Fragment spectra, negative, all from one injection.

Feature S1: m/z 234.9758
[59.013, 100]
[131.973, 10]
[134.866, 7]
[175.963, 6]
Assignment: Fragments with one fitting formula: 59.013 C2H3O2-. Ranked ion formulas (unconfirmed): C6H4ClN2O6- (score 0.23, explains 72%). Retention time: 2542 s.

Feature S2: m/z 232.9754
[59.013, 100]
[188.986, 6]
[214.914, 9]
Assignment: Fragments with one fitting formula: 59.013 C2H3O2-. Ranked ion formulas (unconfirmed): C7H5O7S- (score 0.09, explains 53%). Retention time: 2543 s.

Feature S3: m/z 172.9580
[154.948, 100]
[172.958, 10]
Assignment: Reads as inorganic or metal-containing ion. Estimated probability 0.80. Retention time: 2546 s.

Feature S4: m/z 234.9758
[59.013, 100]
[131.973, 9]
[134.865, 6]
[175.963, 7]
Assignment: Fragments with one fitting formula: 59.013 C2H3O2-. Ranked ion formulas (unconfirmed): C6H4ClN2O6- (score 0.26, explains 79%). Retention time: 2549 s.

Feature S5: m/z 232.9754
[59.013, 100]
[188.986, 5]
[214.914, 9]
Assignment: Fragments with one fitting formula: 59.013 C2H3O2-. Ranked ion formulas (unconfirmed): C7H5O7S- (score 0.49, explains 66%). Retention time: 2551 s.

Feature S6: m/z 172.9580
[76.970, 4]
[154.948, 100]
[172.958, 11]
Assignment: Reads as inorganic or metal-containing ion. Estimated probability 0.80. Retention time: 2554 s.

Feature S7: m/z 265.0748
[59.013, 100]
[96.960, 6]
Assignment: Ranked ion formulas (unconfirmed): C10H17O6S- (score 0.55, explains 70%); C13H14ClN2O2- (score 0.13, explains 66%). If right, neutral C10H18O6S, [M-H]-. Under C10H17O6S-: fragment formulas: 96.960 HO4S-, 59.013 C2H3O2-. Retention time: 2556 s.

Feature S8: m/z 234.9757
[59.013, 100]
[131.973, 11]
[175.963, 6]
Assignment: Fragments with one fitting formula: 59.013 C2H3O2-. Ranked ion formulas (unconfirmed): C6H4ClN2O6- (score 0.23, explains 75%). Retention time: 2557 s.

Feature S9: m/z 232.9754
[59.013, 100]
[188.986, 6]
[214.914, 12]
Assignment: Fragments with one fitting formula: 59.013 C2H3O2-. Ranked ion formulas (unconfirmed): C7H5O7S- (score 0.38, explains 68%). Retention time: 2558 s.

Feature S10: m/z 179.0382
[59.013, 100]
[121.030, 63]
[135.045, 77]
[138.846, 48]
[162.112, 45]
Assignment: Tentative composition C6H11O4S-. Retention time: 2559 s.

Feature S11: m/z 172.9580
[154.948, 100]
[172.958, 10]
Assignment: Reads as inorganic or metal-containing ion. Estimated probability 0.80. Retention time: 2562 s.

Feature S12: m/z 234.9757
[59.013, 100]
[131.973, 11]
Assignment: Fragments with one fitting formula: 59.013 C2H3O2-. Ranked ion formulas (unconfirmed): C6H4ClN2O6- (score 0.22, explains 65%). Retention time: 2564 s.

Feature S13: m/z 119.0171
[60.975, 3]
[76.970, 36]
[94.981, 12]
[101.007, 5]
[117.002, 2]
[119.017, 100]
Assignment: Reads as inorganic or metal-containing ion. Estimated probability 0.80. Retention time: 2565 s.

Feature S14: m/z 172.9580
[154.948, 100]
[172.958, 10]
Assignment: Reads as inorganic or metal-containing ion. Estimated probability 0.80. Retention time: 2569 s.

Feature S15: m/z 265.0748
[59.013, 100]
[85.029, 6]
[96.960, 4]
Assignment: Fragments with one fitting formula: 85.029 C4H5O2-, 59.013 C2H3O2-. Retention time: 2571 s.

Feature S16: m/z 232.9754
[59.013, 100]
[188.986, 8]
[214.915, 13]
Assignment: Fragments with one fitting formula: 59.013 C2H3O2-. Ranked ion formulas (unconfirmed): C7H5O7S- (score 0.45, explains 71%). Retention time: 2574 s.

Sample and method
Organism or sample type: Mus musculus
Acquired on: Thermo Exactive Plus Orbitrap
Preparation in this study: BMDMs stimulated 9 h, harvested in cold saline; three-phase chloroform/methanol/water extraction, aqueous phase dried; HILIC amide column, Q Exactive Orbitrap, positive and negative mode, data-dependent MS2.
Genotype: wild type
Method: HILIC, negative mode
Time: 9 h
Material: bone marrow-derived macrophages
Treatment: LPS
Title: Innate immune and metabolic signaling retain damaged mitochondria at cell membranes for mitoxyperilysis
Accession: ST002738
